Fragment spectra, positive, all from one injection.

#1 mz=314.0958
70.064=4[C4H8N+] 72.081=7[C4H10N+] 91.054=2 109.071=3 123.051=4 136.037=4[C5H7NNaO2+ (loss of C5H10N2O5)] 137.103=6 138.053=4[C5H9NNaO2+ (loss of C5H8N2O5)] 154.012=4[C4H5NNaO4+ (loss of C6H12N2O3)] 181.058=2 182.042=62 199.063=3 211.067=5 225.084=5[C8H14N2NaO4+ (loss of C2H3NO3)] 256.064=5 256.090=9[C8H15N3NaO5+ (loss of C2H2O2)] 257.073=38[C8H14N2NaO6+ (loss of C2H3NO)] 257.784=3 271.084=2 273.146=3 286.301=2 314.094=100[C10H17N3NaO7+ precursor]
Interpretation: Likely formula C10H17N3O7 ([M+Na]+, ion C10H17N3NaO7+). Class: Carboxylic acids and derivatives. Elutes at 4402 s.
Structure candidates for C10H17N3O7 [M+Na]+, most likely first: NC(=O)CN(CCN(CC(=O)O)CC(=O)O)CC(=O)O: 32% | O=C(O)CNC(=O)CNCCN(CC(=O)O)CC(=O)O (in silico): 4% | something else: 64%

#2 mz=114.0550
44.050=4 56.050=100[C3H6N+ (loss of C2H2O2)] 58.029=14[C2H4NO+ (loss of C3H4O)] 59.012=14[C2H3O2+ (loss of C3H5N)] 68.982=4 86.060=20[C4H8NO+ (loss of CO)]
Interpretation: Likely formula C5H7NO2 ([M+H]+, ion C5H8NO2+). Elutes at 4368 s.
Structure candidates for C5H7NO2 [M+H]+, most likely first: N-Methylsuccinimide, CN1C(=O)CCC1=O: 18% | 2-ethylidene-1,3-oxazolidin-4-one, CC=C1NC(=O)CO1: 3% | something else: 79%

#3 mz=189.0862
44.050=6[C2H6N+ (loss of C5H7NO4)] 56.050=100[C3H6N+ (loss of C4H7NO4)] 58.066=11[C3H8N+ (loss of C4H5NO4)] 68.051=17 70.064=23[C4H8N+ (loss of C3H5NO4)] 71.060=15[C3H7N2+ (loss of C4H6O4)] 74.059=5[C3H8NO+ (loss of C4H5NO3)] 102.055=90[C4H8NO2+ (loss of C3H5NO2)] 116.067=8 130.069=17 131.081=6[C5H11N2O2+ (loss of C2H2O2)]
Interpretation: Likely formula C7H12N2O4 ([M+H]+, ion C7H13N2O4+). Elutes at 4403 s.
Structure candidates for C7H12N2O4 [M+H]+, most likely first: 2-[3-(carboxymethyl)imidazolidin-1-yl]acetic acid, O=C(O)CN1CCN(CC(=O)O)C1: 14% | something else: 86%

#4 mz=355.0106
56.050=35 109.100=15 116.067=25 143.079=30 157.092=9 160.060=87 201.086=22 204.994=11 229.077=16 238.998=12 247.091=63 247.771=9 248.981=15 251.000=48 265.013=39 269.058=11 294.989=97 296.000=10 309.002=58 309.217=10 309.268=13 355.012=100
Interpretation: Losses from the precursor: C2H4O2 to 294.989. Fragments with one fitting formula: 56.050 C3H6N+. Elutes at 4401 s.

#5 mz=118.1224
44.050=18[C2H6N+ (loss of C4H10O)] 45.035=10[C2H5O+ (loss of C4H11N)] 58.066=65[C3H8N+ (loss of C3H8O)] 59.073=100 72.081=14[C4H10N+ (loss of C2H6O)] 74.098=8 100.112=8[C6H14N+ (loss of H2O)] 118.123=9[C6H16NO+ precursor]
Interpretation: [M+H]+ of C6H15NO, probably N,N-Diethylethanolamine, CCN(CC)CCO. Elutes at 4400 s.
Structure candidates for C6H15NO [M+H]+, most likely first: N,N-Diethylethanolamine, CCN(CC)CCO: 80% | something else: 20%

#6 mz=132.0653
42.033=18[C2H4N+ (loss of C3H6O3)] 45.034=100[C2H5O+ (loss of C3H5NO2)] 56.050=30[C3H6N+ (loss of C2H4O3)] 58.065=23[C3H8N+ (loss of C2H2O3)] 60.044=30[C2H6NO+ (loss of C3H4O2)] 62.928=48 70.064=13[C4H8N+ (loss of CH2O3)] 74.059=19[C3H8NO+ (loss of C2H2O2)] 86.059=27 86.095=4 90.089=23 103.956=5
Interpretation: Likely formula C5H9NO3 ([M+H]+, ion C5H10NO3+). Elutes at 4394 s.
Structure candidates for C5H9NO3 [M+H]+, most likely first: 3-(2-hydroxyethyl)-1,3-oxazolidin-5-one, O=C1CN(CCO)CO1: 5% | 2-(1,3-oxazolidin-3-yl)acetic acid, O=C(O)CN1CCOC1: 5% | something else: 90%

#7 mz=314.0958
72.080=4[C4H10N+] 81.016=3 98.021=2[C2H5NNaO2+] 109.072=2 110.070=3[C3H9N3Na+] 136.037=4[C5H7NNaO2+ (loss of C5H10N2O5)] 138.052=6[C5H9NNaO2+ (loss of C5H8N2O5)] 153.029=3[C6H5N2O3+ (loss of C4H12NNaO4)] 154.011=2 181.056=6 182.043=30[C6H9NNaO4+ (loss of C4H8N2O3)] 211.071=3[C9H11N2O4+ (loss of CH6NNaO3)] 212.100=3[C7H15N3NaO3+ (loss of C3H2O4)] 224.111=3 225.085=4 240.064=2 252.093=3 256.090=21[C8H15N3NaO5+ (loss of C2H2O2)] 257.075=13 268.090=4[C9H15N3NaO5+ (loss of CH2O2)] 270.110=2 314.096=100[C10H17N3NaO7+ precursor]
Interpretation: Likely formula C10H17N3O7 ([M+Na]+, ion C10H17N3NaO7+). Elutes at 4437 s.
Structure candidates for C10H17N3O7 [M+Na]+, most likely first: NC(=O)CN(CCN(CC(=O)O)CC(=O)O)CC(=O)O: 31% | O=C(O)CNC(=O)CNCCN(CC(=O)O)CC(=O)O (in silico): 4% | something else: 65%

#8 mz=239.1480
42.035=8 43.018=11[C2H3O+ (loss of C8H20O5)] 45.034=100[C2H5O+ (loss of C8H18O5)] 54.035=5 57.032=5 67.054=3 89.060=20[C4H9O2+ (loss of C6H14O4)] 111.041=8 111.074=4 123.117=7[C9H15+ (loss of CH8O6)]
Interpretation: [M+H]+ of C10H22O6; best candidate, uncertain: pentaethylene glycol, OCCOCCOCCOCCOCCO. Elutes at 4362 s.
Structure candidates for C10H22O6 [M+H]+, most likely first: pentaethylene glycol, OCCOCCOCCOCCOCCO: 50% | something else: 50%

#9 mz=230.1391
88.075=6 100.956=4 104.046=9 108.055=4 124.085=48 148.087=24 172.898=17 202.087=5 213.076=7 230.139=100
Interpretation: The ion is C12H16N5+. A better scan would help confirm this. Elutes at 4430 s.

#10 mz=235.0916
56.050=61[C3H6N+ (loss of C5H9NO6)] 102.055=100[C4H8NO2+ (loss of C4H7NO4)] 112.076=9[C6H10NO+ (loss of C2H5NO5)] 114.055=16[C5H8NO2+ (loss of C3H7NO4)] 131.992=7[C3H2NO5+ (loss of C5H13NO)] 132.065=68[C5H10NO3+ (loss of C3H5NO3)] 143.076=10 160.059=34[C6H10NO4+ (loss of C2H5NO2)] 189.083=4 193.133=10 217.082=9[C8H13N2O5+ (loss of H2O)]
Interpretation: [M+H]+ of C8H14N2O6; best candidate, uncertain: Ethylenediaminetriacetic acid, O=C(O)CNCCN(CC(=O)O)CC(=O)O. Elutes at 4414 s.
Structure candidates for C8H14N2O6 [M+H]+, most likely first: Ethylenediaminetriacetic acid, O=C(O)CNCCN(CC(=O)O)CC(=O)O: 70% | something else: 30%

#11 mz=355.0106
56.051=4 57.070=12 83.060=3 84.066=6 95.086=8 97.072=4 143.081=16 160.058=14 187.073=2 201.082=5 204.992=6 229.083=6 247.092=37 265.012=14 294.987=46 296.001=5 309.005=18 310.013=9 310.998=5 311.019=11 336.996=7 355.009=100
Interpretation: Losses from the precursor: CH2O2 to 309.005. Fragments with one fitting formula: 95.086 C7H11+, 57.070 C4H9+. Elutes at 4433 s.

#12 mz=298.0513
45.035=5 45.046=6 55.018=9[C3H3O+] 76.020=10 84.044=8[C4H6NO+] 85.039=9[C3H5N2O+] 85.102=4[C6H13+] 92.016=20[C2H6NOS+] 107.085=5 120.010=11 122.026=38[C3H8NO2S+ (loss of C5H8N2O3S)] 130.049=41[C5H8NO3+ (loss of C3H8N2O2S2)] 131.046=59[C4H7N2O3+ (loss of C4H9NO2S2)] 145.061=7[C5H9N2O3+ (loss of C3H7NO2S2)] 162.018=8 177.033=100[C5H9N2O3S+ (loss of C3H7NO2S)] 178.031=5 179.046=5 180.052=7 201.018=6 235.018=17 298.055=10[C8H16N3O5S2+ precursor]
Interpretation: [M+H]+ of C8H15N3O5S2; probably Cystinylglycine, NC(CSSCC(N)C(=O)NCC(=O)O)C(=O)O or a near isomer. Elutes at 4419 s.
Structure candidates for C8H15N3O5S2 [M+H]+, most likely first: Cystinylglycine, NC(CSSCC(N)C(=O)NCC(=O)O)C(=O)O: 80% | NCC(=O)NC(CSSCC(N)C(=O)O)C(=O)O: 4% | something else: 16%

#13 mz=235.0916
56.050=45[C3H6N+ (loss of C5H9NO6)] 57.053=4 60.046=6[C2H6NO+ (loss of C6H9NO5)] 74.059=5[C3H8NO+ (loss of C5H7NO5)] 86.058=6 88.038=4 102.055=100[C4H8NO2+ (loss of C4H7NO4)] 132.065=48[C5H10NO3+ (loss of C3H5NO3)] 160.059=13[C6H10NO4+ (loss of C2H5NO2)]
Interpretation: [M+H]+ of C8H14N2O6; best candidate, uncertain: Ethylenediaminetriacetic acid, O=C(O)CNCCN(CC(=O)O)CC(=O)O. Elutes at 4348 s.
Structure candidates for C8H14N2O6 [M+H]+, most likely first: Ethylenediaminetriacetic acid, O=C(O)CNCCN(CC(=O)O)CC(=O)O: 70% | something else: 30%

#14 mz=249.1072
44.050=13[C2H6N+] 60.044=5[C2H6NO+ (loss of C7H11NO5)] 70.063=6 74.063=6 86.060=5[C4H8NO+ (loss of C5H9NO5)] 88.075=6[C4H10NO+ (loss of C5H7NO5)] 102.055=9[C4H8NO2+ (loss of C5H9NO4)] 116.071=100[C5H10NO2+ (loss of C4H7NO4)] 132.064=24[C5H10NO3+ (loss of C4H7NO3)] 160.061=13[C6H10NO4+ (loss of C3H7NO2)] 175.150=6
Interpretation: [M+H]+ of C9H16N2O6; a weak lead is 2-[2-[bis(carboxymethyl)amino]ethyl-methylamino]acetic acid, CN(CCN(CC(=O)O)CC(=O)O)CC(=O)O or something close to it. Elutes at 4411 s.
Structure candidates for C9H16N2O6 [M+H]+, most likely first: 2-[2-[bis(carboxymethyl)amino]ethyl-methylamino]acetic acid, CN(CCN(CC(=O)O)CC(=O)O)CC(=O)O: 30% | CC(NCCN(CC(=O)O)CC(=O)O)C(=O)O (in silico): 6% | something else: 64%

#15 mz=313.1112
45.033=4[C2H5O+] 70.064=5[C4H8N+] 95.069=7 123.050=1 135.050=7 136.037=2[C5H7NNaO2+ (loss of C5H11N3O4)] 138.052=4 152.043=8[C4H7N3NaO2+ (loss of C6H11NO4)] 155.042=3 174.056=4 180.073=6 181.060=6 182.042=6[C6H9NNaO4+ (loss of C4H9N3O2)] 194.089=3[C7H13N3NaO2+ (loss of C3H5NO4)] 224.093=1 238.074=2 254.090=5 255.104=12[C8H16N4NaO4+ (loss of C2H2O2)] 256.090=8[C8H15N3NaO5+ (loss of C2H3NO)] 270.101=3 313.110=100[C10H18N4NaO6+ precursor]
Interpretation: Best ion formula, uncertain: C10H18N4NaO6+. Elutes at 4374 s.
Structure candidates for C10H18N4O6 [M+Na]+, most likely first: Argininosuccinic acid, N=C(NCCCC(N)C(=O)O)NC(CC(=O)O)C(=O)O: 18% | something else: 82%

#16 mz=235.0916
56.050=75[C3H6N+ (loss of C5H9NO6)] 74.060=4 86.060=6[C4H8NO+ (loss of C4H7NO5)] 88.040=5[C3H6NO2+ (loss of C5H9NO4)] 102.055=100[C4H8NO2+ (loss of C4H7NO4)] 114.054=8[C5H8NO2+ (loss of C3H7NO4)] 132.065=59[C5H10NO3+ (loss of C3H5NO3)] 143.082=4[C6H11N2O2+ (loss of C2H4O4)] 160.060=25[C6H10NO4+ (loss of C2H5NO2)] 189.086=5[C7H13N2O4+ (loss of CH2O2)]
Interpretation: [M+H]+ of C8H14N2O6, probably Ethylenediaminetriacetic acid, O=C(O)CNCCN(CC(=O)O)CC(=O)O. Elutes at 4315 s.
Structure candidates for C8H14N2O6 [M+H]+, most likely first: Ethylenediaminetriacetic acid, O=C(O)CNCCN(CC(=O)O)CC(=O)O: 70% | something else: 30%

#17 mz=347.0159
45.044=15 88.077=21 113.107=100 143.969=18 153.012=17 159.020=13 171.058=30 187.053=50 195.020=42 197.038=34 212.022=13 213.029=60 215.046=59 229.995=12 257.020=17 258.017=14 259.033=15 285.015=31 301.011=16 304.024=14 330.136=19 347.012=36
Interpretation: Losses from the precursor: CH2O2 to 301.011. Fragments with one fitting formula: 113.107 C6H13N2+, 88.077 C4H10NO+. Elutes at 4387 s.

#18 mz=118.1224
44.050=14[C2H6N+ (loss of C4H10O)] 45.035=7[C2H5O+ (loss of C4H11N)] 46.066=4[C2H8N+ (loss of C4H8O)] 58.066=68[C3H8N+ (loss of C3H8O)] 59.073=100 72.081=16[C4H10N+ (loss of C2H6O)] 74.097=3 100.112=10[C6H14N+ (loss of H2O)] 118.120=5
Interpretation: [M+H]+ of C6H15NO, probably N,N-Diethylethanolamine, CCN(CC)CCO. Elutes at 4347 s.
Structure candidates for C6H15NO [M+H]+, most likely first: N,N-Diethylethanolamine, CCN(CC)CCO: 80% | something else: 20%

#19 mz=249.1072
44.050=39[C2H6N+] 56.050=9[C3H6N+ (loss of C6H11NO6)] 70.064=6[C4H8N+ (loss of C5H9NO6)] 86.059=10[C4H8NO+ (loss of C5H9NO5)] 88.076=14[C4H10NO+ (loss of C5H7NO5)] 114.052=8 116.071=100[C5H10NO2+ (loss of C4H7NO4)] 117.075=8 118.021=5 132.064=10[C5H10NO3+ (loss of C4H7NO3)] 160.060=27[C6H10NO4+ (loss of C3H7NO2)] 162.062=5 193.116=6
Interpretation: [M+H]+ of C9H16N2O6; a weak lead is 2-[2-[bis(carboxymethyl)amino]ethyl-methylamino]acetic acid, CN(CCN(CC(=O)O)CC(=O)O)CC(=O)O or something close to it. Elutes at 4346 s.
Structure candidates for C9H16N2O6 [M+H]+, most likely first: 2-[2-[bis(carboxymethyl)amino]ethyl-methylamino]acetic acid, CN(CCN(CC(=O)O)CC(=O)O)CC(=O)O: 29% | CC(NCCN(CC(=O)O)CC(=O)O)C(=O)O (in silico): 6% | something else: 65%

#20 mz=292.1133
56.049=4 60.045=11[C2H6NO+] 74.060=11[C3H8NO+] 86.060=10[C4H8NO+] 88.040=10[C3H6NO2+] 114.055=14[C5H8NO2+ (loss of C5H10N2O5)] 130.049=9[C5H8NO3+ (loss of C5H10N2O4)] 132.065=81[C5H10NO3+ (loss of C5H8N2O4)] 159.075=14 160.060=100[C6H10NO4+ (loss of C4H8N2O3)] 247.093=4[C9H15N2O6+ (loss of CH3NO)]
Interpretation: [M+H]+ of C10H17N3O7; a weak lead is NC(=O)CN(CCN(CC(=O)O)CC(=O)O)CC(=O)O or something close to it. Class: Carboxylic acids and derivatives. Elutes at 4374 s.
Structure candidates for C10H17N3O7 [M+H]+, most likely first: NC(=O)CN(CCN(CC(=O)O)CC(=O)O)CC(=O)O: 40% | something else: 60%

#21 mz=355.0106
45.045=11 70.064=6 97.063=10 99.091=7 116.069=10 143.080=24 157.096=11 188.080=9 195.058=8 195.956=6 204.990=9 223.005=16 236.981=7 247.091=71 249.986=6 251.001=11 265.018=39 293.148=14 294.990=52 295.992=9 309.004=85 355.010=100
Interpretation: Losses from the precursor: CH2O2 to 309.004, C2H4O2 to 294.990. Fragments with one fitting formula: 99.091 C5H11N2+. Elutes at 4361 s.

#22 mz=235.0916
56.050=55[C3H6N+ (loss of C5H9NO6)] 68.049=3 74.060=6[C3H8NO+ (loss of C5H7NO5)] 86.060=12[C4H8NO+ (loss of C4H7NO5)] 102.054=100[C4H8NO2+ (loss of C4H7NO4)] 114.053=19 132.066=24[C5H10NO3+ (loss of C3H5NO3)] 160.060=46[C6H10NO4+ (loss of C2H5NO2)] 186.184=8 189.079=14 189.120=4 235.089=4
Interpretation: [M+H]+ of C8H14N2O6; best candidate, uncertain: Ethylenediaminetriacetic acid, O=C(O)CNCCN(CC(=O)O)CC(=O)O. Elutes at 4383 s.
Structure candidates for C8H14N2O6 [M+H]+, most likely first: Ethylenediaminetriacetic acid, O=C(O)CNCCN(CC(=O)O)CC(=O)O: 69% | something else: 31%

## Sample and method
Source: Homo sapiens
MS platform: 6545 Q-TOF LC/MS
Dataset: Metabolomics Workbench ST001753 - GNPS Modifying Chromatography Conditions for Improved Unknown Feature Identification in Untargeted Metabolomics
